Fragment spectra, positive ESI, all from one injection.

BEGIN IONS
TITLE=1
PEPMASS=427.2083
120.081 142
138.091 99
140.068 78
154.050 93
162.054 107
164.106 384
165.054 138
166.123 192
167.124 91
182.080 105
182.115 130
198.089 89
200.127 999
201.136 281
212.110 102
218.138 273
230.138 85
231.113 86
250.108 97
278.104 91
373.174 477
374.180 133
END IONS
By mass alone: 166.123 C10H16NO+, 154.050 C7H8NO3+. Observed at 68 s.

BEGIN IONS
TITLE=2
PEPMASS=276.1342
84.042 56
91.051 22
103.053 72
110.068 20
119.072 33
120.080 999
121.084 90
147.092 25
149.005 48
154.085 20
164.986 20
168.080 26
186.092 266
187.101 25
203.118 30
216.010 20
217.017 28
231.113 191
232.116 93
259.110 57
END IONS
Tentatively Cyclo(S-Phe-S-Gln), NC(=O)CCC1NC(=O)C(Cc2ccccc2)NC1=O or a related isomer (C14H17N3O3, [M+H]+). (p = 0.64). Observed at 68 s.
Peak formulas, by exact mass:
- 120.080 C8H10N+ (loss of C6H8N2O3)
- 186.092 C12H12NO+ (loss of C2H6N2O2)
- 231.113 C13H15N2O2+ (loss of CH3NO)
Possible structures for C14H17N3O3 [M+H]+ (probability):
- Cyclo(S-Phe-S-Gln), NC(=O)CCC1NC(=O)C(Cc2ccccc2)NC1=O 0.64
- not listed 0.36

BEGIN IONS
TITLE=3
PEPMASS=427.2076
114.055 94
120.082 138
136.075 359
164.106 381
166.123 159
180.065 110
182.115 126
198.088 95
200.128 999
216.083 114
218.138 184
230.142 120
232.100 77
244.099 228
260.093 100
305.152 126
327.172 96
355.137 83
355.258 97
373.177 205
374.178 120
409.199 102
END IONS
Losses from the precursor: 3 H2O to 373.177. By mass alone: 166.123 C10H16NO+, 164.106 C10H14NO+, 114.055 C5H8NO2+. Observed at 71 s.

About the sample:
Organism or sample type: Mus musculus
MS platform: impact
Health: healthy
Extract: methanol-water (1:1)
Method: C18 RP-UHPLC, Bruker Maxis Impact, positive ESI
Material: caecum tissue
Data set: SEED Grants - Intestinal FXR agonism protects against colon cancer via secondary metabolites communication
Keywords: SEED Grants, Mouse, GNPS, Metabolomics
MassIVE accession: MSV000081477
